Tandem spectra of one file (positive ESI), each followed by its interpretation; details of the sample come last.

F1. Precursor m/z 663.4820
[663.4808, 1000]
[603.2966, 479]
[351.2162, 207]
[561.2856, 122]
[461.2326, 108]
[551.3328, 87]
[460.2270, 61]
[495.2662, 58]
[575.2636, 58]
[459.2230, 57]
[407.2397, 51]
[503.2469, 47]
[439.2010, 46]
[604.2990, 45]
Ion formula C37H68NaO8+; adduct and structure open. This scan alone may not settle the call. Retention time: 890 s.

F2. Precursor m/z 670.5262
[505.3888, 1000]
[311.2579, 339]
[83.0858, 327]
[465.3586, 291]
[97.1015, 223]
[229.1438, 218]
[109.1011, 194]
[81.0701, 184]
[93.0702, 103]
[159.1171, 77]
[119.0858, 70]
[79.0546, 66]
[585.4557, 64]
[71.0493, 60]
By mass alone: 159.1171 C12H15+, 119.0858 C9H11+, 109.1011 C8H13+, 97.1015 C7H13+, 93.0702 C7H9+, 83.0858 C6H11+, 81.0701 C6H9+, 79.0546 C6H7+, 71.0493 C4H7O+. Formula: undetermined. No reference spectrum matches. Retention time: 894 s.

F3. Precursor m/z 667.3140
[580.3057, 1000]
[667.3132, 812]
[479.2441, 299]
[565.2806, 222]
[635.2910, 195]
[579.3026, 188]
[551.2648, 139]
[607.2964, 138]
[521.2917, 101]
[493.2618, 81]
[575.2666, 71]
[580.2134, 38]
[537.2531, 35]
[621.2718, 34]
Tentative composition C38H43N4O7+. Estimated probability 0.57. Retention time: 895 s.
Structure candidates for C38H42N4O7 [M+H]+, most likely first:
  C=Cc1c2[nH]c(c1C)C=C1N=C(C(=C(O)C(=O)OC)C3=NC(=CC4=NC(=C2)C(C)=C4CC)C(C)=C3C(=O)OC)C(CCC(=O)OCC)C1C 0.09
  CCC1=C(C)C2=NC1=CC1=NC(=C(C(=O)C(=O)OC)C3=NC(=CC4=NC(=C2)C(CC)=C4C)C(C)C3CCCC(=O)OC)C(C(=O)OC)=C1C (in silico) 0.04
  not listed 0.87
Annotated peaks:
  551.2648 C33H35N4O4+ (loss of C5H8O3)
  565.2806 C34H37N4O4+ (loss of C4H6O3)
  575.2666 C35H35N4O4+ (loss of C3H8O3)
  580.3057 C37H42NO5+ (loss of CHN3O2)
  667.3132 precursor

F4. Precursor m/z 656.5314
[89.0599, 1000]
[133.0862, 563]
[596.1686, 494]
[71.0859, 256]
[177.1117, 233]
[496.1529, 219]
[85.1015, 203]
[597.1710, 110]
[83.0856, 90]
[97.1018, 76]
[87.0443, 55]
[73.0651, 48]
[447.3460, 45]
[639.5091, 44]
Tentatively CCCCCCCCCCCCCCCCOCCOCCOCCOCCOCCOCCOCCOCCOCCO or a related isomer (C34H70O10, [M+NH4]+). Likely class: Organooxygen compounds. Estimated probability 0.52. Retention time: 904 s.
Structure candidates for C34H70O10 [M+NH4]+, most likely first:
  CCCCCCCCCCCCCCCCOCCOCCOCCOCCOCCOCCOCCOCCOCCO 0.40
  not listed 0.60
Annotated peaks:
  71.0859 C5H11+
  73.0651 C4H9O+
  83.0856 C6H11+
  85.1015 C6H13+
  87.0443 C4H7O2+
  97.1018 C7H13+

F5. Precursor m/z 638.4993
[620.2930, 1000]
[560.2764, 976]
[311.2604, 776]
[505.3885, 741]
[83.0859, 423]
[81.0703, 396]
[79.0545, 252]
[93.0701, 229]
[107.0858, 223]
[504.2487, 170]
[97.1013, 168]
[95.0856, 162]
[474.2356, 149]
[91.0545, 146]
By mass alone: 107.0858 C8H11+, 97.1013 C7H13+, 95.0856 C7H11+, 93.0701 C7H9+, 91.0545 C7H7+, 83.0859 C6H11+, 81.0703 C6H9+, 79.0545 C6H7+. Formula: undetermined. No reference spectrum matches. Retention time: 908 s.

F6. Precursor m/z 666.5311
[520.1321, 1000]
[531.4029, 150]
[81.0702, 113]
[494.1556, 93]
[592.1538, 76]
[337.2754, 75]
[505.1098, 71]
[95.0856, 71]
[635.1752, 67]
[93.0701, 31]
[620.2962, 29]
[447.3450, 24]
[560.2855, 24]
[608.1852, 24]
By mass alone: 95.0856 C7H11+, 81.0702 C6H9+. Formula: undetermined. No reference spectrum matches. Retention time: 914 s.

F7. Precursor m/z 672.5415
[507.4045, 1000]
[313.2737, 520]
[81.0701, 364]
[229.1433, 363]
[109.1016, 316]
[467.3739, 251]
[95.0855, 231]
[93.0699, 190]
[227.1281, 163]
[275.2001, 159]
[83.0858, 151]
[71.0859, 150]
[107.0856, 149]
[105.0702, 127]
Ion C38H74NO8+, likely [M+NH4]+ of C38H70O8; structure open. Estimated probability 0.88. Retention time: 918 s.
Annotated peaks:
  71.0859 C5H11+
  81.0701 C6H9+
  83.0858 C6H11+
  93.0699 C7H9+
  95.0855 C7H11+
  105.0702 C8H9+
  107.0856 C8H11+
  109.1016 C8H13+
  227.1281 C12H19O4+
  229.1433 C12H21O4+
  275.2001 C18H27O2+
  313.2737 C19H37O3+
  467.3739 C28H51O5+

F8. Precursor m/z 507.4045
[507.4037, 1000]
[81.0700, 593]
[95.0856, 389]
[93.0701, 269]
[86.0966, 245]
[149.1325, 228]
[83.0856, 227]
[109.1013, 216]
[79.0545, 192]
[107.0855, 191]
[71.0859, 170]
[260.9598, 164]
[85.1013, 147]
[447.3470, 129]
By mass alone: 149.1325 C11H17+, 109.1013 C8H13+, 107.0855 C8H11+, 95.0856 C7H11+, 93.0701 C7H9+, 86.0966 C5H12N+, 85.1013 C6H13+, 83.0856 C6H11+, 81.0700 C6H9+, 79.0545 C6H7+, 71.0859 C5H11+. Formula: undetermined. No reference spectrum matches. Retention time: 929 s.

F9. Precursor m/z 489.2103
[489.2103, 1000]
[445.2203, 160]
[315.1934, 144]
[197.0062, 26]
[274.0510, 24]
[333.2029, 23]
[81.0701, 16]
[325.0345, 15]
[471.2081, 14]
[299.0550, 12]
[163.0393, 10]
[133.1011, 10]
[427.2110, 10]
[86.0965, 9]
Ion C24H34NaO9+, likely [M+Na]+ of C24H34O9; structure open. Estimated probability 0.88. Retention time: 934 s.
Annotated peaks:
  81.0701 C6H9+
  133.1011 C10H13+
  163.0393 C9H7O3+
  197.0062 C6H6NaO6+
  315.1934 C18H28NaO3+ (loss of C6H6O6)
  333.2029 C18H30NaO4+ (loss of C6H4O5)
  427.2110 C23H32NaO6+ (loss of CH2O3)
  445.2203 C23H34NaO7+ (loss of CO2)
  489.2103 precursor

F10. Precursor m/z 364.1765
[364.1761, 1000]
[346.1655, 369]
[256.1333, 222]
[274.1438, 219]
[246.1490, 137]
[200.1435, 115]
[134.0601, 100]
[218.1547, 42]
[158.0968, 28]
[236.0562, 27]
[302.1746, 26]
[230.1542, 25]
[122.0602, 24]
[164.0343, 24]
Tentative composition C19H26NO6+. Estimated probability 0.77. Retention time: 935 s.
Annotated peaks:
  122.0602 C7H8NO+
  134.0601 C8H8NO+
  158.0968 C11H12N+
  164.0343 C8H6NO3+
  200.1435 C14H18N+ (loss of C5H8O6)
  218.1547 C14H20NO+ (loss of C5H6O5)
  230.1542 C15H20NO+ (loss of C4H6O5)
  236.0562 C11H10NO5+ (loss of C8H16O)
  246.1490 C15H20NO2+ (loss of C4H6O4)
  256.1333 C16H18NO2+ (loss of C3H8O4)
  274.1438 C16H20NO3+ (loss of C3H6O3)
  302.1746 C18H24NO3+ (loss of CH2O3)
  346.1655 C19H24NO5+ (loss of H2O)
  364.1761 precursor

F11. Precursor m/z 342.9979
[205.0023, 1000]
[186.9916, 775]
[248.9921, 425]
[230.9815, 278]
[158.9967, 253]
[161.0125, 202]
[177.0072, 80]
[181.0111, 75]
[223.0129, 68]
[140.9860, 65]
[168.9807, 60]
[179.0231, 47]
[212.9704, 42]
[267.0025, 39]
Ranked ion formulas (unconfirmed): C14H9NaO7P+ 0.23. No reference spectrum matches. Retention time: 937 s.

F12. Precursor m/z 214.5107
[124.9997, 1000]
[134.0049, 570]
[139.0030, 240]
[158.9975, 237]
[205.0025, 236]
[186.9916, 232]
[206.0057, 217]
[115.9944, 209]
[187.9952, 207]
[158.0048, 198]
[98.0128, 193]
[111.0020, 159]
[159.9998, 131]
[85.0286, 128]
Formula: undetermined. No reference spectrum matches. Retention time: 944 s.

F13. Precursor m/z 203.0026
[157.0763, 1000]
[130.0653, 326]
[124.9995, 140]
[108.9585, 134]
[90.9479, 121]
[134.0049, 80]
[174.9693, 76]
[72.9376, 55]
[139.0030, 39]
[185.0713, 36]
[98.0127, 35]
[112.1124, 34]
Formula: undetermined. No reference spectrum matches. Retention time: 947 s.

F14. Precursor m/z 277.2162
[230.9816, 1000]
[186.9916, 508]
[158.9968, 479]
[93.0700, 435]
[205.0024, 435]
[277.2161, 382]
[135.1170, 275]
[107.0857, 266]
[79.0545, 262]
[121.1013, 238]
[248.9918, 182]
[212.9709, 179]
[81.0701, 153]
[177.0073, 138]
Ion C18H29O2+, likely [M+H]+ of C18H28O2; structure open. Much of the strong signal is not assigned to this ion. Retention time: 947 s.

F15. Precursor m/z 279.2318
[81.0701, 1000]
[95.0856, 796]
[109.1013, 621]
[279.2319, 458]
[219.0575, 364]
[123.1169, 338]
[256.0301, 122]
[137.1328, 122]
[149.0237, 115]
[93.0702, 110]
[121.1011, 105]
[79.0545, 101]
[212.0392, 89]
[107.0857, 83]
Probably FA 18:3, C18H30O2, as [M+H]+. Estimated probability 0.81. Retention time: 957 s.
Annotated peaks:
  79.0545 C6H7+
  81.0701 C6H9+ (loss of C12H22O2)
  93.0702 C7H9+ (loss of C11H22O2)
  95.0856 C7H11+ (loss of C11H20O2)
  107.0857 C8H11+ (loss of C10H20O2)
  109.1013 C8H13+ (loss of C10H18O2)
  123.1169 C9H15+ (loss of C9H16O2)
  137.1328 C10H17+ (loss of C8H14O2)
  279.2319 precursor

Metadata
Species named by the depositors: Solanum lycopersicum
Acquired on: Q Exactive
Preparation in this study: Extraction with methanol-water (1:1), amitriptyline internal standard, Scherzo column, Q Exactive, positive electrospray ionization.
Extract: methanol-water (1:1)
Method: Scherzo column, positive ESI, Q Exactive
Dataset: Tomato Endophyte Positive Mode
